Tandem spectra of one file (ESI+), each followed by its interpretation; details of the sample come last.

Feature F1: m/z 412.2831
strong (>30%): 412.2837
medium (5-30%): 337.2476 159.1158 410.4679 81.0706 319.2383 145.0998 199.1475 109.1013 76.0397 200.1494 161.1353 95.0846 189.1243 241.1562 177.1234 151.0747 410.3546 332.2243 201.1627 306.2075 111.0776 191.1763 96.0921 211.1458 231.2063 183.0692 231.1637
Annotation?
Tentative composition C26H38NO3+. A better scan would help confirm this. Observed at 514 s.

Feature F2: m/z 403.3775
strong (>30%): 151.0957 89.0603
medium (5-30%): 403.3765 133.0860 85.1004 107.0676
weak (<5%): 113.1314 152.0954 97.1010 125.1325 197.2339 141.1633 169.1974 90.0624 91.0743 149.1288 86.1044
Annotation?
Tentatively 2-[2-(2-octadecoxyethoxy)ethoxy]ethanol, CCCCCCCCCCCCCCCCCCOCCOCCOCCO or a related isomer (C24H50O4, [M+H]+). Likely class: Organooxygen compounds. Observed at 515 s.
Possible structures for C24H50O4 [M+H]+ (probability): 0.66 2-[2-(2-octadecoxyethoxy)ethoxy]ethanol, CCCCCCCCCCCCCCCCCCOCCOCCOCCO; 0.34 none of these

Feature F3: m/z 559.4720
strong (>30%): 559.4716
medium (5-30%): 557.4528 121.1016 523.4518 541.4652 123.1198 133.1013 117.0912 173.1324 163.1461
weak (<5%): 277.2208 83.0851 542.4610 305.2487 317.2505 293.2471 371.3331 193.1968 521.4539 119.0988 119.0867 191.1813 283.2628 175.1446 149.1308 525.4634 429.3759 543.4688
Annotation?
Mass differences fit H2O to 541.4652, 2 H2O to 523.4518. Tentative composition C36H63O4+. Observed at 516 s.

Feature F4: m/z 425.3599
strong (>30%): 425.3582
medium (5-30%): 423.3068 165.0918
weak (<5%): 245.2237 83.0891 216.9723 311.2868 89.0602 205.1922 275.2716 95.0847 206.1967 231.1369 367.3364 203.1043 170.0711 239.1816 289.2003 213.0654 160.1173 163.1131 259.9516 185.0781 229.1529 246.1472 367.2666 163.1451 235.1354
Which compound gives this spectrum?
Tentative composition C26H49O4+. A better scan would help confirm this. Observed at 517 s.

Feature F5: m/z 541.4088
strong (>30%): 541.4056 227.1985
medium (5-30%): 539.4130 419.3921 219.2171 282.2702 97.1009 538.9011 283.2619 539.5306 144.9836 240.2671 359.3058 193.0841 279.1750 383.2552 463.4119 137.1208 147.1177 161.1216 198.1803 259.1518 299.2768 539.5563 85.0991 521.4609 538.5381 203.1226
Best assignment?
Tentative composition C29H58NaO7+. Another ion of the same compound would help confirm this. Observed at 517 s.

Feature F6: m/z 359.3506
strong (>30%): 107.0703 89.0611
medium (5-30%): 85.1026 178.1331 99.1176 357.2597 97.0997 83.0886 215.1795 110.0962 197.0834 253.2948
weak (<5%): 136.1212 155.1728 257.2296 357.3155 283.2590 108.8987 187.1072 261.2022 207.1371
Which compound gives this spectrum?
Ion C22H47O3+, likely [M+H]+ of C22H46O3; structure open. A better scan would help confirm this. Observed at 518 s.
Possible structures for C22H46O3 [M+H]+ (probability): 0.46 2-(2-octadecoxyethoxy)ethanol, CCCCCCCCCCCCCCCCCCOCCOCCO; 0.03 2-[2-(16-methylheptadecoxy)ethoxy]ethanol, CC(C)CCCCCCCCCCCCCCCOCCOCCO; 0.03 2-methoxy-3-octadecoxypropan-1-ol, CCCCCCCCCCCCCCCCCCOCC(CO)OC; 0.48 none of these

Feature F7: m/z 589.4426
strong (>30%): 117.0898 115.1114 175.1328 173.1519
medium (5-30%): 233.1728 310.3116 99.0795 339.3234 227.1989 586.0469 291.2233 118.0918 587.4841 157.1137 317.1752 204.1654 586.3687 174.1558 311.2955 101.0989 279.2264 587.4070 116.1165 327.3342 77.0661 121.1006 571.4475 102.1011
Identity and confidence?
Tentative composition C36H61O6+. A better scan would help confirm this. Observed at 519 s.

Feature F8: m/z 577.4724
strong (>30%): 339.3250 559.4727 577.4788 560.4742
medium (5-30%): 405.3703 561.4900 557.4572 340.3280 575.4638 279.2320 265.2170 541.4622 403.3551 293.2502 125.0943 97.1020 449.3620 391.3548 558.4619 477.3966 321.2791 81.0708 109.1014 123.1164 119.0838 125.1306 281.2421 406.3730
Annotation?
Tentative composition C32H65O8+. A better scan would help confirm this. Some main peaks are unassigned, so the spectrum may be mixed. Observed at 520 s.

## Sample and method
Sample origin: Homo sapiens
Acquired on: maXis
Study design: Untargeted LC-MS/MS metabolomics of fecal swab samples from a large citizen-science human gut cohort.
Material: feces
Clinical group: healthy
Extract: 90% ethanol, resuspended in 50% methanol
Title: AmericanGut3K dataset
MassIVE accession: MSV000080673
